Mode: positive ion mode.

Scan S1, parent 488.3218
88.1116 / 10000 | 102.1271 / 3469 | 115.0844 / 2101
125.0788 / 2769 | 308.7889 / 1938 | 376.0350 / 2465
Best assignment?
By mass alone: 102.1271 C6H16N+, 88.1116 C5H14N+. Candidate ion formulas, none certain: C25H46NO8+ (45% of fragment height). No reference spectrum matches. The spectrum may be mixed. It comes off at 17.8 min. Collision energy 30.

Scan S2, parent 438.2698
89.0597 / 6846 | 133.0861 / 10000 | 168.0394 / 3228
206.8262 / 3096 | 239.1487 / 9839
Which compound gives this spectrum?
Best ion formula, uncertain: C20H40NO9+. The call may need more than this one scan. Estimated probability 0.78. The spectrum may be mixed. It comes off at 17.8 min. Collision energy 30.
Peak formulas, by exact mass: 89.0597 = C4H9O2+; 133.0861 = C6H13O3+; 239.1487 = C10H23O6+ (C10H17NO3 lost)

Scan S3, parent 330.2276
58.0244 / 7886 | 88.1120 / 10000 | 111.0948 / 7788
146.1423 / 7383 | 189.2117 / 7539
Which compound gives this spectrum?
Best ion formula, uncertain: C17H32NO5+. A better scan would help confirm this. Some main peaks are unassigned, so the spectrum may be mixed. The spectrum may be mixed. It comes off at 17.8 min. Collision energy 30.

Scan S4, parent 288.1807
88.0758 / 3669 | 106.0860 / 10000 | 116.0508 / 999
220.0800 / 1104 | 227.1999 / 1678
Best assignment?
Candidate ion formulas, none certain: C14H26NO5+ (60% of fragment height). Assuming C14H26NO5+: main product ions: 106.0860 C4H12NO2+, 88.0758 C4H10NO+. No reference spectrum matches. The spectrum may be mixed. It comes off at 17.8 min. Collision energy 30.

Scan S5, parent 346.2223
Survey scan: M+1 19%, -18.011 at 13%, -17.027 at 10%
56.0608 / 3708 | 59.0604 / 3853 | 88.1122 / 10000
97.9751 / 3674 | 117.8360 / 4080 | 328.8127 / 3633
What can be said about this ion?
Best ion formula, uncertain: C17H32NO6+. A better scan would help confirm this. It comes off at 17.8 min. Collision energy 30.

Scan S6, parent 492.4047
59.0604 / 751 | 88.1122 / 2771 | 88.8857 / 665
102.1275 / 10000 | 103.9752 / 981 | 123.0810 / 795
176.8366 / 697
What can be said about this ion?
Best ion formula, uncertain: C30H54NO4+. Estimated probability 0.65. The spectrum may be mixed. It comes off at 17.8 min. Collision energy 30.
Peak formulas, by exact mass: 88.1122 = C5H14N+; 102.1275 = C6H16N+; 123.0810 = C8H11O+

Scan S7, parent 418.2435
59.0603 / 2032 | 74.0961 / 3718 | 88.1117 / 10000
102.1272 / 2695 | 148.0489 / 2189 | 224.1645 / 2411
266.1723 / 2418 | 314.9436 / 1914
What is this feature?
By mass alone: 102.1272 C6H16N+, 88.1117 C5H14N+, 74.0961 C4H12N+, 59.0603 C2H7N2+. No confident formula. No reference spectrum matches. The spectrum may be mixed. It comes off at 17.8 min. Collision energy 30.

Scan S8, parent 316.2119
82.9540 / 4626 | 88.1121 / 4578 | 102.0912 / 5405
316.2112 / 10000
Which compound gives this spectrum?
Best ion formula, uncertain: C16H30NO5+. Estimated probability 0.80. The spectrum may be mixed. It comes off at 17.8 min. Collision energy 30.
Peak formulas, by exact mass: 88.1121 = C5H14N+; 102.0912 = C5H12NO+; 316.2112 = C16H30NO5+ precursor

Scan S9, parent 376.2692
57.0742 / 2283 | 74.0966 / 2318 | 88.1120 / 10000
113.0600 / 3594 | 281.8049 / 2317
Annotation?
Best ion formula, uncertain: C19H38NO6+. Estimated probability 0.72. The spectrum may be mixed. It comes off at 17.8 min. Collision energy 30.
Peak formulas, by exact mass: 74.0966 = C4H12N+; 88.1120 = C5H14N+; 113.0600 = C6H9O2+

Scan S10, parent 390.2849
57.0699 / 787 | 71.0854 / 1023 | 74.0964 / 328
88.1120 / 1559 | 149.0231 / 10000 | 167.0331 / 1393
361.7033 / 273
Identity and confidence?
Best ion formula, uncertain: C20H40NO6+. This ion alone may not settle the call. Estimated probability 0.86. The spectrum may be mixed. It comes off at 17.8 min. Collision energy 30.
Peak formulas, by exact mass: 57.0699 = C4H9+; 71.0854 = C5H11+; 88.1120 = C5H14N+; 149.0231 = C8H5O3+; 167.0331 = C8H7O4+

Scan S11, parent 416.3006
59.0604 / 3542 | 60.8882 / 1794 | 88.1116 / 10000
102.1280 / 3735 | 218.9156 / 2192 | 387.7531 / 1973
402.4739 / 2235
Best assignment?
Best ion formula, uncertain: C22H42NO6+. A better scan would help confirm this. Estimated probability 0.77. The spectrum may be mixed. It comes off at 17.8 min. Collision energy 30.
Peak formulas, by exact mass: 88.1116 = C5H14N+; 102.1280 = C6H16N+

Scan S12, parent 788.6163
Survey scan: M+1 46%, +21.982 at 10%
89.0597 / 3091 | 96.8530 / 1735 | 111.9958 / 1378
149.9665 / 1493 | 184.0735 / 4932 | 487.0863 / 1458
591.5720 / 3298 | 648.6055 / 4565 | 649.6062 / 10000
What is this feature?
Ion formula C44H87NO8P+; adduct and structure open. It comes off at 17.8 min. Collision energy 30.

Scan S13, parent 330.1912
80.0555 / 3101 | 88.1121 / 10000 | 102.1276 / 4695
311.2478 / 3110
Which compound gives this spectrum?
Best ion formula, uncertain: C16H28NO6+. A better scan would help confirm this. Estimated probability 0.88. The spectrum may be mixed. It comes off at 17.8 min. Collision energy 30.
Structure candidates for C16H27NO6 [M+H]+, most likely first: Gabapentin enacarbil, CC(OC(=O)NCC1(CC(=O)O)CCCCC1)OC(=O)C(C)C, p=0.21; none of these, p=0.79
Peak formulas, by exact mass: 88.1121 = C5H14N+; 102.1276 = C6H16N+

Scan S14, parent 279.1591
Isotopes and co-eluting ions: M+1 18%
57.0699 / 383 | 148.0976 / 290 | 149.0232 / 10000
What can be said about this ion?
[M+H]+ of C16H22O4; a weak lead is Dibutyl phthalate, CCCCOC(=O)c1ccccc1C(=O)OCCCC or something close to it. Likely class: Benzene and substituted derivatives. Estimated probability 0.54. It comes off at 17.8 min. Collision energy 30.
Structure candidates for C16H22O4 [M+H]+, most likely first: Dibutyl phthalate, CCCCOC(=O)c1ccccc1C(=O)OCCCC, p=0.32; Diisobutyl phthalate, CC(C)COC(=O)c1ccccc1C(=O)OCC(C)C, p=0.08; Octyl hydrogen phthalate, CCCCCCCCOC(=O)c1ccccc1C(=O)O, p=0.06; none of these, p=0.54
Peak formulas, by exact mass: 149.0232 = C8H5O3+ (C8H18O lost)

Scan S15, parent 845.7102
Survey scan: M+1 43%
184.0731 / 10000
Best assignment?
Best ion formula, uncertain: C48H98N2O7P+. Estimated probability 0.66. It comes off at 17.8 min. Collision energy 30.
Peak formulas, by exact mass: 184.0731 = C5H15NO4P+

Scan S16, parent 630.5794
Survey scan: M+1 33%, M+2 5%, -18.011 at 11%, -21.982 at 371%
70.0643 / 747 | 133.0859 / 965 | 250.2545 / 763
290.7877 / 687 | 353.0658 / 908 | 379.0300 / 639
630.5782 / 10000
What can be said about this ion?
Ion formula C39H77NNaO3+; adduct and structure open. This ion alone may not settle the call. It comes off at 17.8 min. Collision energy 30.

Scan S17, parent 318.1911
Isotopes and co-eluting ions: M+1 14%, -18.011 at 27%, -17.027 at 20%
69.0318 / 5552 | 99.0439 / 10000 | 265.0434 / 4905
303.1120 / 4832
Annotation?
Best ion formula, uncertain: C15H28NO6+. A better scan would help confirm this. Some main peaks are unassigned, so the spectrum may be mixed. It comes off at 17.8 min. Collision energy 30.

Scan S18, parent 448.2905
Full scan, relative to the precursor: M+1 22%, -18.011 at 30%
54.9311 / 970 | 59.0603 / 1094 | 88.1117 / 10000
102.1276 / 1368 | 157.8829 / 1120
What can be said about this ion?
By mass alone: 102.1276 C6H16N+, 88.1117 C5H14N+, 59.0603 C2H7N2+. No confident formula. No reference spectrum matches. It comes off at 17.8 min. Collision energy 30.

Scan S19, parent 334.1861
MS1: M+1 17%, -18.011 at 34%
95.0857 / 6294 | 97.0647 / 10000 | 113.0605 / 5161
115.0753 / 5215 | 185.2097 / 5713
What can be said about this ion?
Best ion formula, uncertain: C15H28NO7+. A better scan would help confirm this. Estimated probability 0.87. It comes off at 17.8 min. Collision energy 30.
Peak formulas, by exact mass: 95.0857 = C7H11+; 97.0647 = C6H9O+; 113.0605 = C6H9O2+; 115.0753 = C6H11O2+

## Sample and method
Organism or sample type: Caenorhabditis elegans
MS platform: Thermo Orbitrap ID-X Tribrid
Genotype: osm-8(dr170) mutant
Method: positive mode lipidomics, C18
Material: whole worms (day 1 adults)
Medium: NGM plates with OP50, 51 mM NaCl
Time: day 1 adult
This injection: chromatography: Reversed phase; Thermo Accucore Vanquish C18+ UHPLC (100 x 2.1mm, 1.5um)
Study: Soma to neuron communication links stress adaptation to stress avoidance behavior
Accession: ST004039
